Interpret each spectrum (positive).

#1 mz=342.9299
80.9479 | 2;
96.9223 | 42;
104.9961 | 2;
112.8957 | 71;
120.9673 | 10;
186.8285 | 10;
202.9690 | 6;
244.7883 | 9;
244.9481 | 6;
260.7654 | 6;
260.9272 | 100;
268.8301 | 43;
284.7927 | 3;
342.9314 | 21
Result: Reads as inorganic or metal-containing ion. Retention 0.4 min.

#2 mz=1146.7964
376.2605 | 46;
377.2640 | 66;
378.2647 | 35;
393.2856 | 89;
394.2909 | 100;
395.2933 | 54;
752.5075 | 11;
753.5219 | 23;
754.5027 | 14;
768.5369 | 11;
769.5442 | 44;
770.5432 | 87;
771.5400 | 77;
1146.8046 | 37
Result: Ion formula probably C65H113NO13P+. Retention 0.7 min.

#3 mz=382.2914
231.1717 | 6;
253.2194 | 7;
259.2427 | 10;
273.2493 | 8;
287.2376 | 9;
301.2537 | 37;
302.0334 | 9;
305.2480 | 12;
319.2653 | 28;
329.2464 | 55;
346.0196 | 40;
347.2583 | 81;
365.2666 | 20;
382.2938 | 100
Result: Losses from the precursor: NH3 to 365.2666. Retention 0.8 min.

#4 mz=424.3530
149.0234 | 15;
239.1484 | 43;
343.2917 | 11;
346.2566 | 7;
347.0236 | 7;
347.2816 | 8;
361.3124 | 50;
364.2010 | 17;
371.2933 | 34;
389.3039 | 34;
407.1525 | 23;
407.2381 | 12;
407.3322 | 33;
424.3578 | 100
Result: Ion formula probably C24H46N3O3+. Retention 1.1 min.

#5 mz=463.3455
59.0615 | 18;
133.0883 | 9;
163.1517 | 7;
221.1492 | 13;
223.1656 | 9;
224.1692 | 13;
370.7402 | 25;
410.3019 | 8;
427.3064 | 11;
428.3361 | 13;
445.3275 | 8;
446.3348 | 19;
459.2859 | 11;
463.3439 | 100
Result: Small ions: 59.0615 C2H7N2+. Retention 1.3 min.

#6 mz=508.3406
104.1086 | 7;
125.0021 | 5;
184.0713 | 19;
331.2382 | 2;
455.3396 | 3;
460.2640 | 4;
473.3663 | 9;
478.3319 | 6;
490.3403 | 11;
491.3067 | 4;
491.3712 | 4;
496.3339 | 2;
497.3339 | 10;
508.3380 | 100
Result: Composition C25H51NO7P+; not identified further. Retention 1.6 min.

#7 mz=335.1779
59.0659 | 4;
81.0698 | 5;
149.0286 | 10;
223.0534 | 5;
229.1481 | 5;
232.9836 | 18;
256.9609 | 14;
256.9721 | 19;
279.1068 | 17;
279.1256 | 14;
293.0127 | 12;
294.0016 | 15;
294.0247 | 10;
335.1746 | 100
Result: Small ions: 81.0698 C6H9+. Retention 2.2 min.

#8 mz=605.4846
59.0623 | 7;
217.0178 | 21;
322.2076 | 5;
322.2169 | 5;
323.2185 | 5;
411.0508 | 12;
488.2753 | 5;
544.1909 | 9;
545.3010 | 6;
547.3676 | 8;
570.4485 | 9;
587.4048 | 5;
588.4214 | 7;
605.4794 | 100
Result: Losses from the precursor: H2O + NH3 to 570.4485. Retention 2.6 min.

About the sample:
Organism or sample type: Homo sapiens
Study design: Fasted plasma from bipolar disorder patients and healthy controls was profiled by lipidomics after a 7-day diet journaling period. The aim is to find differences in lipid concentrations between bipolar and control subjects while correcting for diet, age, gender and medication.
Sample metadata: clinical group: healthy control; method: positive mode QTOF; material: fasted plasma
Title: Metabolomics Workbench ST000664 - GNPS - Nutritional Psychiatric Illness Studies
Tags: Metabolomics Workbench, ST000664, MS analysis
